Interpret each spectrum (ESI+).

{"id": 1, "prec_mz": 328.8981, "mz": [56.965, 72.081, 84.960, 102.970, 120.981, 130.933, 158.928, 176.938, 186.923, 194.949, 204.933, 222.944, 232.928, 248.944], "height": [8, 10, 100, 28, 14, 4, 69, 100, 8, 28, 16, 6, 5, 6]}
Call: Likely inorganic or metal-containing ion. This scan alone may not settle the call. Collision energy 50.

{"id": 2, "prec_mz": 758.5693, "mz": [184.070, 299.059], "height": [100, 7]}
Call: Composition C42H81NO8P+; not identified further. Collision energy 25.

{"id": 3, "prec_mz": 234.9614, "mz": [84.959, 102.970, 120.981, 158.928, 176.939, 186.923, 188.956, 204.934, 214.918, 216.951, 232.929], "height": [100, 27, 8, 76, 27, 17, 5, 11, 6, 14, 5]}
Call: Likely inorganic or metal-containing ion. Collision energy 30.

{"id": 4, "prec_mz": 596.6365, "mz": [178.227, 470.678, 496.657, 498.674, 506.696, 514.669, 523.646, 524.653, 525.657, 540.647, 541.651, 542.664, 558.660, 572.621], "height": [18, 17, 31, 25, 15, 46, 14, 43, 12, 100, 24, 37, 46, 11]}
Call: Likely inorganic or metal-containing ion. Collision energy 25.

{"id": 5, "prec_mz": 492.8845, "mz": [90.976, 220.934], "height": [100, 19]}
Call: Likely inorganic or metal-containing ion. This scan alone may not settle the call. Collision energy 50.

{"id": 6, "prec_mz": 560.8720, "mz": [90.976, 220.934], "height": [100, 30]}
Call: Likely inorganic or metal-containing ion. This scan alone may not settle the call. Collision energy 50.

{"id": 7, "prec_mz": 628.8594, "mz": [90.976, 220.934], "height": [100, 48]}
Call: Likely inorganic or metal-containing ion. Collision energy 50.

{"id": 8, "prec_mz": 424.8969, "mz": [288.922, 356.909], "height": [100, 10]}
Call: Likely inorganic or metal-containing ion. Collision energy 10.

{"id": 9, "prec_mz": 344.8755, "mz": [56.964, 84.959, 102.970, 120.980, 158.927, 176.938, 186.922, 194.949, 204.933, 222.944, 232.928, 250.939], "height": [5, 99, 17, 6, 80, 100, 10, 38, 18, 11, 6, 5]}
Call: Likely inorganic or metal-containing ion. Collision energy 50.

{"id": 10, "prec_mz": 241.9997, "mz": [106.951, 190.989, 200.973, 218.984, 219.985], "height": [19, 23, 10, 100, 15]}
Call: Likely inorganic or metal-containing ion. Collision energy 30.

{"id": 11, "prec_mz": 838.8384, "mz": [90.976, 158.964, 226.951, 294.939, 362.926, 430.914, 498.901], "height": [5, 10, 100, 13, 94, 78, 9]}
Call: Probably not a sample metabolite as such: salt cluster ion, C9H8O17F12P2Na7+. Collision energy 20.

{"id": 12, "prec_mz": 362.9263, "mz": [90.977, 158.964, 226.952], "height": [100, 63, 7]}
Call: Probably not a sample metabolite as such: salt cluster ion, C5H5O10Na6+. Collision energy 25.

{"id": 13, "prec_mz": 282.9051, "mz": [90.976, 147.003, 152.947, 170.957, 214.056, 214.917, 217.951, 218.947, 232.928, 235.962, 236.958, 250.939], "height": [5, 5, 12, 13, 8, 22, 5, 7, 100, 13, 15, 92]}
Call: Likely inorganic or metal-containing ion. Collision energy 20.

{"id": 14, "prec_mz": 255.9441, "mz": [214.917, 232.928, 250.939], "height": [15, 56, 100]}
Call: Likely inorganic or metal-containing ion. Collision energy 10.

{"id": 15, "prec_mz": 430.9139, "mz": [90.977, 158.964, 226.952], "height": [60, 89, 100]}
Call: Likely inorganic or metal-containing ion. Collision energy 25.

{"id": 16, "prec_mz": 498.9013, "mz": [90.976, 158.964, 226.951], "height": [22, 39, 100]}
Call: Likely inorganic or metal-containing ion. Collision energy 25.

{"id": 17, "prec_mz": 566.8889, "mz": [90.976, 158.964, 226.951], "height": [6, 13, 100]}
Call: Likely inorganic or metal-containing ion. Collision energy 25.

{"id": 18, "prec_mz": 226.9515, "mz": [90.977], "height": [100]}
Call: Probably not a sample metabolite as such: salt cluster ion, C3H3O6Na4+. This scan alone may not settle the call. Collision energy 25.

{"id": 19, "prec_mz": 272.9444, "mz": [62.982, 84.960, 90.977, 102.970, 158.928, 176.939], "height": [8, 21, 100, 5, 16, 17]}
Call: Likely inorganic or metal-containing ion. Collision energy 50.

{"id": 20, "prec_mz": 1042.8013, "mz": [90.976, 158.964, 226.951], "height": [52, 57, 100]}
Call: Probably not a sample metabolite as such: salt cluster ion, C15H11O26F6Na14+. Collision energy 50.

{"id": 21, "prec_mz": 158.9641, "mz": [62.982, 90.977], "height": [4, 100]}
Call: Likely inorganic or metal-containing ion. Collision energy 30.

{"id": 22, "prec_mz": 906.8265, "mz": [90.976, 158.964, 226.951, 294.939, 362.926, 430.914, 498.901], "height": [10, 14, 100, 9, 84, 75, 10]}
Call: Probably not a sample metabolite as such: salt cluster ion, C13H13O26Na14+. Collision energy 25.

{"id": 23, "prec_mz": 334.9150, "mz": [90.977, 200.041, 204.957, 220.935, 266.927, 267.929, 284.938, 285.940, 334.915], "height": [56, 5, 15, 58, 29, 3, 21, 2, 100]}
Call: Likely inorganic or metal-containing ion. Collision energy 10.

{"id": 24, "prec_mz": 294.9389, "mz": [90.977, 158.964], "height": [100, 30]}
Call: Probably not a sample metabolite as such: salt cluster ion, C4H4O8Na5+. Collision energy 25.

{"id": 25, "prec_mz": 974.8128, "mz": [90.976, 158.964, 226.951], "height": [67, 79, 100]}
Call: Probably not a sample metabolite as such: salt cluster ion, C14H10O24F6Na13+. Collision energy 50.

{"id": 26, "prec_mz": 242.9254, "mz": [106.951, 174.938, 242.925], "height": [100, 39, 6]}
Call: Likely inorganic or metal-containing ion. This scan alone may not settle the call. Collision energy 10.

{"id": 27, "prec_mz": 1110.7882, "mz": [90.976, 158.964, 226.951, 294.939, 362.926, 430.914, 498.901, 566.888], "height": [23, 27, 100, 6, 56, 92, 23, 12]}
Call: Probably not a sample metabolite as such: salt cluster ion, C16H12O28F6Na15+. Collision energy 25.

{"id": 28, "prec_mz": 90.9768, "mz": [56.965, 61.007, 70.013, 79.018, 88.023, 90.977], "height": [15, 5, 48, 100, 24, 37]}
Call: Likely inorganic or metal-containing ion. This scan alone may not settle the call. Collision energy 10.

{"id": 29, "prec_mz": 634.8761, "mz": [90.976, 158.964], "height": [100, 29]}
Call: Probably not a sample metabolite as such: salt cluster ion, C9H9O18Na10+. Collision energy 50.

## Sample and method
Study organism: Homo sapiens
Title: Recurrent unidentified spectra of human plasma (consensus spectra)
